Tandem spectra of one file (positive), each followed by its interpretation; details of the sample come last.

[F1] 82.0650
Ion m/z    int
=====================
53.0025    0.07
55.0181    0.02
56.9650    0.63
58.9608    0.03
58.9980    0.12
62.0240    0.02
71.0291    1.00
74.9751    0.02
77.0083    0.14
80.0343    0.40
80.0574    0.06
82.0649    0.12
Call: The ion is C5H8N+. This ion alone may not settle the call. Much of the strong signal is not assigned to this ion. RT 10.0 min.

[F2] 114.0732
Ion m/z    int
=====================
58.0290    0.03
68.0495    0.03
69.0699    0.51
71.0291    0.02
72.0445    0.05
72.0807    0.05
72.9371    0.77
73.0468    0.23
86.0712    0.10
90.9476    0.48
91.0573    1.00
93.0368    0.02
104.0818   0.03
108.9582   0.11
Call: No annotation. RT 9.8 min.

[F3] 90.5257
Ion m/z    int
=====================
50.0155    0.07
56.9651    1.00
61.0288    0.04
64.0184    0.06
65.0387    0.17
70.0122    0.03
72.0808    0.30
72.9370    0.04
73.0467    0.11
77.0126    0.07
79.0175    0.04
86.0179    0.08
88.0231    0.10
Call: No annotation. RT 10.1 min.

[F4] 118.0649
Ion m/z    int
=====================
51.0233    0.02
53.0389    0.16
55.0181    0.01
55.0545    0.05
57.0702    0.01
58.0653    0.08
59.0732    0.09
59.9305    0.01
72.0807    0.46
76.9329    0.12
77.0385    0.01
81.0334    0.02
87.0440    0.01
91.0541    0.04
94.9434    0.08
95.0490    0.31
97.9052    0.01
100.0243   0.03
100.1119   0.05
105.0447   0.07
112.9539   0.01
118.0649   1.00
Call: The ion is C8H8N+. RT 10.0 min.

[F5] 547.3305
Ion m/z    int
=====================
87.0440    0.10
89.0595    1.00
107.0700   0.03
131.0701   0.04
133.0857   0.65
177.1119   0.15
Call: [M+H]+ of C24H50O13, probably dodecaethylene glycol, OCCOCCOCCOCCOCCOCCOCCOCCOCCOCCOCCOCCO. RT 9.8 min.
Chance of each structure for C24H50O13 [M+H]+: dodecaethylene glycol, OCCOCCOCCOCCOCCOCCOCCOCCOCCOCCOCCOCCO 0.84; other 0.16

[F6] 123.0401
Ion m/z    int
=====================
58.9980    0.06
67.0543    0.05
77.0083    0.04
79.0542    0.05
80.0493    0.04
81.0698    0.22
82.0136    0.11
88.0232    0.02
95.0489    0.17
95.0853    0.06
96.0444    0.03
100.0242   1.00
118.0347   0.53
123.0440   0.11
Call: Likely magnesium adduct ion: MgC4H7N2O+. RT 9.9 min.

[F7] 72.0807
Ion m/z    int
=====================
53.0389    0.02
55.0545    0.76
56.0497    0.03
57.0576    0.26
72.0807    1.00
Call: The ion is C4H10N+. May be an in-source fragment. RT 9.9 min.

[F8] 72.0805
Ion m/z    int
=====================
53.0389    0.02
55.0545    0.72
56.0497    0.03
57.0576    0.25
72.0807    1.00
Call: C4H10N+; most likely C4H9N as [M+H]+. No structure assigned. RT 10.0 min.
Chance of each structure: Pyrrolidine, C1CCNC1 as [M+H]+ 0.19; 1-amino-2-methylpropan-2-ol, CC(C)(O)CN as [M+H-H2O]+ 0.05; other 0.76

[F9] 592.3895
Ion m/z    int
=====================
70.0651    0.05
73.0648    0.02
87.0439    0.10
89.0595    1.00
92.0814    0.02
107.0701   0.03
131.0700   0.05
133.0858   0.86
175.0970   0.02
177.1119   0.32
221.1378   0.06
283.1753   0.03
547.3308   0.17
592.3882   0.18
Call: C26H58NO13+; most likely C26H54O13 as [M+NH4]+. No structure assigned. Class: Organooxygen compounds. RT 9.9 min.
Chance of each structure for C26H54O13 [M+NH4]+: CCOCCOCCOCCOCCOCCOCCOCCOCCOCCOCCOCCOCCO 0.43; OCCOCCOCCOCCOCCOCCCCOCCOCCOCCOCCOCCOCCO 0.05; other 0.52

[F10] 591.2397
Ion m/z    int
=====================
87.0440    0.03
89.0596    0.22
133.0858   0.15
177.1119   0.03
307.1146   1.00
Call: Ranked ion formulas (unconfirmed): C34H39O7S+ 0.56; C28H40NaO12+ 0.32. The first would be C34H38O7S as [M+H]+. Low-mass fragments fit 133.0858 C6H13O3+, 89.0596 C4H9O2+. Possible markers: 133.0858 (polyethylene glycol unit), 89.0596 (polyethylene glycol unit). RT 10.0 min.

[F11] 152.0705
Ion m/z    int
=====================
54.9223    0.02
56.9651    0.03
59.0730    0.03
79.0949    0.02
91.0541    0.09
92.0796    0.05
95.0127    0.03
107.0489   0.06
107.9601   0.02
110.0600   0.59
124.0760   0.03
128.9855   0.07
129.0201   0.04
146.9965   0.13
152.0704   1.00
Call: [M+H]+ of C8H9NO2, probably Acetaminophen, CC(=O)Nc1ccc(O)cc1. RT 9.9 min.
Chance of each structure for C8H9NO2 [M+H]+: Acetaminophen, CC(=O)Nc1ccc(O)cc1 0.74; other 0.26

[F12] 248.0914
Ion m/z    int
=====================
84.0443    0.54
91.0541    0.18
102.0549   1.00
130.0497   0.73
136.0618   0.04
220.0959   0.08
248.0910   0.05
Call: Tentatively N-Phenylacetylglutamic acid, O=C(O)CCC(NC(=O)Cc1ccccc1)C(=O)O (C13H15NO5, [M+H-H2O]+). Class: Carboxylic acids and derivatives. RT 10.0 min.
Chance of each structure for C13H15NO5 [M+H-H2O]+: N-Phenylacetylglutamic acid, O=C(O)CCC(NC(=O)Cc1ccccc1)C(=O)O 0.52; 2-(2-Phenylacetoxy)propionylglycine, CCC(=O)NC(OC(=O)Cc1ccccc1)C(=O)O 0.03; other 0.45

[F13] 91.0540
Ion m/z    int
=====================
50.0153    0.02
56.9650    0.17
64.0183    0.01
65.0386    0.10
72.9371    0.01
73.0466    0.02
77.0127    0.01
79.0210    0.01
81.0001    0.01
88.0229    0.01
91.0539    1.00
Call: Ion formula probably C7H7+. May be an in-source fragment. RT 10.0 min.

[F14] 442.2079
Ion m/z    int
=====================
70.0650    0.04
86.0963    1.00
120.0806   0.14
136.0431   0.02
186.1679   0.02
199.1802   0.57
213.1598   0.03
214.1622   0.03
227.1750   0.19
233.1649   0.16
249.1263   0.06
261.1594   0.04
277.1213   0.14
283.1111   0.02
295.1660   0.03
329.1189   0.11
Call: Low-mass fragments fit 120.0806 C8H10N+, 86.0963 C5H12N+. Possible markers: 86.0963 (leucine or isoleucine immonium). RT 10.0 min.

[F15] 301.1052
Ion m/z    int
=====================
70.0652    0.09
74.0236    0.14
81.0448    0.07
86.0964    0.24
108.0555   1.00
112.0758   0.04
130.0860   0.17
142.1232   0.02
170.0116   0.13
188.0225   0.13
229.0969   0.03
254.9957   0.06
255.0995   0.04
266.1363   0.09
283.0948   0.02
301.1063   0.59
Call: Ion formula probably C12H18ClN4O3+. RT 9.8 min.

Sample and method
Organism: Homo sapiens
Method: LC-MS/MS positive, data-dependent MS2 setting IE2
Material: vaginal fluid
Title: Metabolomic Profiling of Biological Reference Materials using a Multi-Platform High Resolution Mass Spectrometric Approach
